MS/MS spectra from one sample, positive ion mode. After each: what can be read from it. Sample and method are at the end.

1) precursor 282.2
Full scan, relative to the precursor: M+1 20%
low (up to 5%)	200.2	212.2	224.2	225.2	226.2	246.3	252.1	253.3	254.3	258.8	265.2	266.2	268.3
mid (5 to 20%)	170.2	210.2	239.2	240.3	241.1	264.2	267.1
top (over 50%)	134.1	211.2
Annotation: Tentative composition C20H28N+. The call may need more than this one scan. Observed at 29.6 min. CE 35.

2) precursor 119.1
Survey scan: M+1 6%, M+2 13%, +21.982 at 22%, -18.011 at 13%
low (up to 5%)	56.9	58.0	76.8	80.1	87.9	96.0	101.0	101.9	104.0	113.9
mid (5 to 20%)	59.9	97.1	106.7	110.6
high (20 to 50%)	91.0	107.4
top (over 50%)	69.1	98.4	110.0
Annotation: Tentative composition C6H15O2+. The call may need more than this one scan. Observed at 30.2 min. CE 35.

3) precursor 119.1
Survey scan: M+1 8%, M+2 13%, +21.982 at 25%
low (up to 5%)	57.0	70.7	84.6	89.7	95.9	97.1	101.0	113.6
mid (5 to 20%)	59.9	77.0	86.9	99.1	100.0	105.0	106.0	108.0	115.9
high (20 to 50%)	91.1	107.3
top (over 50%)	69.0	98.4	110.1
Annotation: Tentative composition C6H15O2+. The call may need more than this one scan. Observed at 29.6 min. CE 35.

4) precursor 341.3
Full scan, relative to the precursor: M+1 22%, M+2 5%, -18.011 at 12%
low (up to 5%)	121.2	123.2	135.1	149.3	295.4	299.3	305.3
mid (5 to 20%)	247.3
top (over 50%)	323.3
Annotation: Tentative composition C23H33O2+. The call may need more than this one scan. Observed at 30.6 min. CE 35.

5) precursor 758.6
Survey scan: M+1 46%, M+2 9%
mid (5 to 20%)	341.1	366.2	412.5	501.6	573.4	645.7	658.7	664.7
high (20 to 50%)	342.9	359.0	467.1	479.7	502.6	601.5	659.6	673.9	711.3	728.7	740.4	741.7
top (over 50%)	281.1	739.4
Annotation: Tentative composition C42H81NO8P+. The call may need more than this one scan. Observed at 30.4 min. CE 35.

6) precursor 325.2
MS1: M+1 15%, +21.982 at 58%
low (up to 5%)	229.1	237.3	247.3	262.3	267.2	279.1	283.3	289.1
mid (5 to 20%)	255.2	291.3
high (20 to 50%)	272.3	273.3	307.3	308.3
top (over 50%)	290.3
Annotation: Tentative composition C18H33N2O3+. The call may need more than this one scan. Observed at 30.6 min. CE 35.

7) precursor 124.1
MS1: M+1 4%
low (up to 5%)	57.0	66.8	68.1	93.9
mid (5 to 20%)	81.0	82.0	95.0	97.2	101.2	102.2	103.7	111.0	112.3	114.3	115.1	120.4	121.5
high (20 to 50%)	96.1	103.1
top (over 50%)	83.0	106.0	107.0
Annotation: Tentative composition C6H10N3+. The call may need more than this one scan. Observed at 29.7 min. CE 35.

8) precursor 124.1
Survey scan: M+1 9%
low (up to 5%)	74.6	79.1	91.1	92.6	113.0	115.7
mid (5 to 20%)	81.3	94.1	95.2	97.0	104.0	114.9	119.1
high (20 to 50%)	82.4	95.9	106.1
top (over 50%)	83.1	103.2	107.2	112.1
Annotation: Tentative composition C6H10N3+. The call may need more than this one scan. Observed at 30.3 min. CE 35.

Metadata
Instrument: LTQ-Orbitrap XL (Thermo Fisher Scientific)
This injection: blank injection
Project: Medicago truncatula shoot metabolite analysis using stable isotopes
